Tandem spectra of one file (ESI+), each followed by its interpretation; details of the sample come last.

spec = Spectrum(spectrumId="S1", precursorMz=183.1482, chargeState="1+", ms2={70.0633: (0.214, "C4H8N+"), 86.0941: 0.063, 107.0877: 0.066, 121.0990: 0.036, 127.0850: (0.093, "C6H11N2O+ (loss of C4H8)"), 138.1265: (0.550, "C9H16N+ (loss of CH3NO)"), 139.1329: 0.051, 155.1527: (0.144, "C9H19N2+ (loss of CO)"), 156.1518: 0.026, 183.1475: (1.000, "C10H19N2O+ precursor")})
Call: Likely formula C10H18N2O ([M+H]+, ion C10H19N2O+). Class: Carboxylic acids and derivatives. A better scan would help confirm this. It comes off at 74 s.

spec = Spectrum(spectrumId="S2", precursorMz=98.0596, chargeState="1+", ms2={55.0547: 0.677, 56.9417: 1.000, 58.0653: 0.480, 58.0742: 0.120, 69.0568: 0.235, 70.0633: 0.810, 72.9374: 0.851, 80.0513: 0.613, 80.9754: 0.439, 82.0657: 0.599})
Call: Tentative composition C5H8NO+. It comes off at 75 s.

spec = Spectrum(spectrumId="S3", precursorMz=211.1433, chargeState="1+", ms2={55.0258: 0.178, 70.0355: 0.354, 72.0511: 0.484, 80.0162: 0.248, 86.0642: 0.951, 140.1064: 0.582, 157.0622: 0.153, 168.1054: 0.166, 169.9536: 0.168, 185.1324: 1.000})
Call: Tentative composition C11H19N2O2+. A better scan would help confirm this. Some main peaks are unassigned, so the spectrum may be mixed. It comes off at 77 s.

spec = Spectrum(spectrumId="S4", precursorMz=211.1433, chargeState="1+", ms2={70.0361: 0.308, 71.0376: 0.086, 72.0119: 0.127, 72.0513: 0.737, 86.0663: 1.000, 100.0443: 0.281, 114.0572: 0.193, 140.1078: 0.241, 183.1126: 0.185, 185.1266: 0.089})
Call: Tentative composition C11H19N2O2+. A better scan would help confirm this. Some main peaks are unassigned, so the spectrum may be mixed. It comes off at 77 s.

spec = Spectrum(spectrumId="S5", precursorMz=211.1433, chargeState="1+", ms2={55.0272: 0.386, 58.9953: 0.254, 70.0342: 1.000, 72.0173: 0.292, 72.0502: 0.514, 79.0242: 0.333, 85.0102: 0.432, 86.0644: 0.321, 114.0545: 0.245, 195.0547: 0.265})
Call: Tentative composition C11H19N2O2+. A better scan would help confirm this. Some main peaks are unassigned, so the spectrum may be mixed. It comes off at 77 s.

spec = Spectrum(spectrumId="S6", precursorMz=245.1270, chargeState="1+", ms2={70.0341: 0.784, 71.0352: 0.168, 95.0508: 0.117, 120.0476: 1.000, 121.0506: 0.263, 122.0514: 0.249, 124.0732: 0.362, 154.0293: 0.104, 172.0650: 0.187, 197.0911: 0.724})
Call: Tentative composition C14H17N2O2+. A better scan would help confirm this. It comes off at 79 s.

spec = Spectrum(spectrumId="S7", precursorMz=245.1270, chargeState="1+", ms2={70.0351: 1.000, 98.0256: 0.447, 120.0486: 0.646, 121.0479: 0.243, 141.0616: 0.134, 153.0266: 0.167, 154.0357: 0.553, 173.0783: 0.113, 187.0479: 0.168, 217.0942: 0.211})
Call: Tentative composition C14H17N2O2+. A better scan would help confirm this. Some main peaks are unassigned, so the spectrum may be mixed. It comes off at 79 s.

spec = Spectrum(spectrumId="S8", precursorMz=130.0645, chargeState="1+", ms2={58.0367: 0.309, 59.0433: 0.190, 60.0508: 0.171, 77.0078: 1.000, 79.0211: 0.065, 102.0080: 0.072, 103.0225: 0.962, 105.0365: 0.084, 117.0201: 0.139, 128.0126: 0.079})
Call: Tentative composition C9H8N+. A better scan would help confirm this. It comes off at 79 s.

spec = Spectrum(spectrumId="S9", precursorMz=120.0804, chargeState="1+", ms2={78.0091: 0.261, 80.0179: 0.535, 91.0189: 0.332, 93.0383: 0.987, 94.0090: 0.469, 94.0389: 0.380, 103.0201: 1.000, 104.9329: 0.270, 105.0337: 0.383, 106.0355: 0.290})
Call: Tentative composition C8H10N+. A better scan would help confirm this. It comes off at 80 s.

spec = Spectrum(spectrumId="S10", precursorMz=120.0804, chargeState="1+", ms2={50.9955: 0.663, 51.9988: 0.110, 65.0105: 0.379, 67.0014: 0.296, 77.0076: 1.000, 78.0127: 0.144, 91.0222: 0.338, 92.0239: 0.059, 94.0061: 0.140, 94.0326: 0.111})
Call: Tentative composition C8H10N+. A better scan would help confirm this. Some main peaks are unassigned, so the spectrum may be mixed. It comes off at 80 s.

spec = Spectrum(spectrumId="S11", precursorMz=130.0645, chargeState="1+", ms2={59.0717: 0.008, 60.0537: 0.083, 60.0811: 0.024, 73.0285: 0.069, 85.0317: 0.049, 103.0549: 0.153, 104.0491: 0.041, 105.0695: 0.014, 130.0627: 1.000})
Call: Neutral losses: HCN to 103.0549. Fragments with one fitting formula: 73.0285 C3H5O2+. No formula scored well. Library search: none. It comes off at 81 s.

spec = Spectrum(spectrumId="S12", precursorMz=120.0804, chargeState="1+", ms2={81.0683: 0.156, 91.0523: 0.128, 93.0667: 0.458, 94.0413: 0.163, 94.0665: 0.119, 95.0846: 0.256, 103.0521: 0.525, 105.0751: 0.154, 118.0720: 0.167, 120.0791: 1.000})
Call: Composition C8H10N+; not identified further. It comes off at 83 s.

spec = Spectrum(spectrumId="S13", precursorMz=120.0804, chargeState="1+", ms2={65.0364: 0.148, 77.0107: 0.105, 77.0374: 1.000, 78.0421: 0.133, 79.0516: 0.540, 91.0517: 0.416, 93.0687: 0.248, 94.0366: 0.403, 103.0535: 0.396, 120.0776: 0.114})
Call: Composition C8H10N+; not identified further. A better scan would help confirm this. It comes off at 83 s.

spec = Spectrum(spectrumId="S14", precursorMz=120.0804, chargeState="1+", ms2={50.0132: 0.123, 51.0227: (1.000, "C4H3+ (loss of C4H7N)"), 53.0375: (0.177, "C4H5+ (loss of C4H5N)"), 65.0385: (0.294, "C5H5+ (loss of C3H5N)"), 67.0288: 0.457, 68.0316: 0.081, 77.0375: (0.625, "C6H5+ (loss of C2H5N)"), 79.0514: 0.230, 91.0491: 0.149, 94.0424: 0.076})
Call: Composition C8H10N+; not identified further. A better scan would help confirm this. It comes off at 83 s.

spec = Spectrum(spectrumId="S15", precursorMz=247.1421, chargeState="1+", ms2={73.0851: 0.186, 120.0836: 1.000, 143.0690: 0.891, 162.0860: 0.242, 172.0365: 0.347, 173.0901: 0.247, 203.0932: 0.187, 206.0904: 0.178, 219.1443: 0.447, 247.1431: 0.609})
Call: Tentative composition C14H19N2O2+. A better scan would help confirm this. Some main peaks are unassigned, so the spectrum may be mixed. It comes off at 83 s.

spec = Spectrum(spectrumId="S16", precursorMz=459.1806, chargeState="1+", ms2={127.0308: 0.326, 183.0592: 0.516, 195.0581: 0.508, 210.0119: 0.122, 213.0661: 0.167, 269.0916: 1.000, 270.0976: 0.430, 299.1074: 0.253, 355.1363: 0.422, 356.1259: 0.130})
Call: Composition C19H32NaO11+; not identified further. A better scan would help confirm this. Some main peaks are unassigned, so the spectrum may be mixed. It comes off at 84 s.

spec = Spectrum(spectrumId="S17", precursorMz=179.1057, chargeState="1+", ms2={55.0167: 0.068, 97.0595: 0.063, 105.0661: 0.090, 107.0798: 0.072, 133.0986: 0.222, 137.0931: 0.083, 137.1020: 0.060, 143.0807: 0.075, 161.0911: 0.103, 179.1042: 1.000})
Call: Tentative composition C11H15O2+. It comes off at 84 s.

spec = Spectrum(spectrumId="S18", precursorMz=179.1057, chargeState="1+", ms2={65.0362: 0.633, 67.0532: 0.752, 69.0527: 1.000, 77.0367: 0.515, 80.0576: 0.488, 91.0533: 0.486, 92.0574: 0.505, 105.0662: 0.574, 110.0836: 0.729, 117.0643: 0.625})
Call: No formula scored well. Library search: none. It comes off at 84 s.

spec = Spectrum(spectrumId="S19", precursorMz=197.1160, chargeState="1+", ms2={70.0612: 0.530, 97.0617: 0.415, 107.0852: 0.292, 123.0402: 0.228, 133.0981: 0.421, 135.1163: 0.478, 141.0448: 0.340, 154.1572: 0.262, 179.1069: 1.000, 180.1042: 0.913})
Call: Neutral losses: H2O to 179.1069. No formula scored well. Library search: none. It comes off at 85 s.

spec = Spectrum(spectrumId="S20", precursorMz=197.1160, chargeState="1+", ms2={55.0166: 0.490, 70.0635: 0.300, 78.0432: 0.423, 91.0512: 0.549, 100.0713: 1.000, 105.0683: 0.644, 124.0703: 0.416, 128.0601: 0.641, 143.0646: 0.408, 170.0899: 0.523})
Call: Fragments with one fitting formula: 55.0166 C3H3O+. No formula scored well. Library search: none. It comes off at 85 s.

spec = Spectrum(spectrumId="S21", precursorMz=459.1806, chargeState="1+", ms2={195.0626: 0.029, 338.1301: 0.160, 355.1409: (0.094, "C17H23O8+"), 356.8976: 0.063, 358.1467: 0.118, 415.1789: 0.076, 416.1853: 0.043, 443.2442: 0.071, 444.2632: 0.022, 459.1826: (1.000, "C19H32NaO11+ precursor")})
Call: Likely formula C19H32O11 ([M+Na]+, ion C19H32NaO11+). Class: Carboxylic acids and derivatives. A better scan would help confirm this. It comes off at 86 s.
Structure candidates for C19H32O11 [M+Na]+, most likely first: 35% CC(O)CC(=O)OC(C)CC(=O)OC(C)CC(=O)OC(C)CC(=O)OCC(O)CO; 65% other

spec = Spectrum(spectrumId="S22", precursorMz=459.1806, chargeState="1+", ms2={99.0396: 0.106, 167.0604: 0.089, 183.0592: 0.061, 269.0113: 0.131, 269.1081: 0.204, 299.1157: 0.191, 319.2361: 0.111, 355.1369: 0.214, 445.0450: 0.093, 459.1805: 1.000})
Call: Composition C19H32NaO11+; not identified further. A better scan would help confirm this. It comes off at 86 s.

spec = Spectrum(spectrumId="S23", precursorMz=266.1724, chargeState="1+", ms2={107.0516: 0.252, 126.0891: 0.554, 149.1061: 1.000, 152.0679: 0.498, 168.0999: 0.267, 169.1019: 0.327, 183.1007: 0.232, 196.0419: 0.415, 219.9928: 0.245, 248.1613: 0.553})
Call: Tentative composition C15H24NO3+. A better scan would help confirm this. It comes off at 86 s.

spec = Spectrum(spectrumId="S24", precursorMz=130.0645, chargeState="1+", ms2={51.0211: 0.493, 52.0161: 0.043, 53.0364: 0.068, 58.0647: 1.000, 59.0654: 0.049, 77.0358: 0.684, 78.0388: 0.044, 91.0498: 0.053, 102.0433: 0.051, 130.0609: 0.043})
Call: Composition C9H8N+; not identified further. A better scan would help confirm this. It comes off at 87 s.

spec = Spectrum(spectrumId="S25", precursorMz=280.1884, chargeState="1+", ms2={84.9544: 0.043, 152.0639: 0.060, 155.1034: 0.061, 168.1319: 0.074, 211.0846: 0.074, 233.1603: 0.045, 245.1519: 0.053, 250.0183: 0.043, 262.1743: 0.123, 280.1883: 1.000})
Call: Composition C16H26NO3+; not identified further. A better scan would help confirm this. It comes off at 94 s.

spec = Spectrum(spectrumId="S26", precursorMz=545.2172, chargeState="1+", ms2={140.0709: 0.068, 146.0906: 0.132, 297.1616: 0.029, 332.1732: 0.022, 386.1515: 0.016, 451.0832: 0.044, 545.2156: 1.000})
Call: Composition C23H38NaO13+; not identified further. A better scan would help confirm this. It comes off at 95 s.

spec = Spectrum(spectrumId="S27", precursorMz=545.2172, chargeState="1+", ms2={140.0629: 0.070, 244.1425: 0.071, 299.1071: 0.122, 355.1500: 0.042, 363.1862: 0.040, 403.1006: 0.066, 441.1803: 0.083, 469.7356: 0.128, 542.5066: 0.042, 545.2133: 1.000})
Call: Composition C23H38NaO13+; not identified further. A better scan would help confirm this. It comes off at 95 s.

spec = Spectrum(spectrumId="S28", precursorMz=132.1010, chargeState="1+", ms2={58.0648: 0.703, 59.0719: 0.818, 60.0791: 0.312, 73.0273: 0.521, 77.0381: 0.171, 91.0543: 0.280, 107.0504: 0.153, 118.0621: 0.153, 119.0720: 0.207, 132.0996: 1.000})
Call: Neutral losses: C3H9N to 73.0273. Fragments with one fitting formula: 73.0273 C3H5O2+, 60.0791 C3H10N+, 58.0648 C3H8N+. Candidate ion formulas, none certain: C6H14NO2+ (score 0.33, explains 44%). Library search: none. It comes off at 98 s.

spec = Spectrum(spectrumId="S29", precursorMz=132.1010, chargeState="1+", ms2={51.0231: (0.088, "C4H3+ (loss of C2H11NO2)"), 58.0653: (1.000, "C3H8N+ (loss of C3H6O2)"), 65.0373: (0.102, "C5H5+ (loss of CH9NO2)"), 77.0383: 0.172, 79.0490: 0.030, 89.0403: 0.048, 91.0525: 0.090, 104.0515: 0.050, 108.0019: 0.034, 117.0568: 0.030})
Call: Composition C6H14NO2+; not identified further. A better scan would help confirm this. It comes off at 100 s.

spec = Spectrum(spectrumId="S30", precursorMz=132.1010, chargeState="1+", ms2={55.0173: (0.110, "C3H3O+ (loss of C3H11NO)"), 58.0644: (0.612, "C3H8N+ (loss of C3H6O2)"), 59.0720: 0.557, 71.0736: 0.085, 73.0281: (0.366, "C3H5O2+ (loss of C3H9N)"), 77.0433: 0.105, 79.0518: 0.106, 107.0471: 0.305, 107.0834: 0.076, 132.1000: (1.000, "C6H14NO2+ precursor")})
Call: Likely formula C6H13NO2 ([M+H]+, ion C6H14NO2+). A better scan would help confirm this. It comes off at 102 s.

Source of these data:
Sample origin: Antarctic bacteria
Instrument: Agilent QTOF
Run details: treatment: sodium nitroprusside (SNP)
Study: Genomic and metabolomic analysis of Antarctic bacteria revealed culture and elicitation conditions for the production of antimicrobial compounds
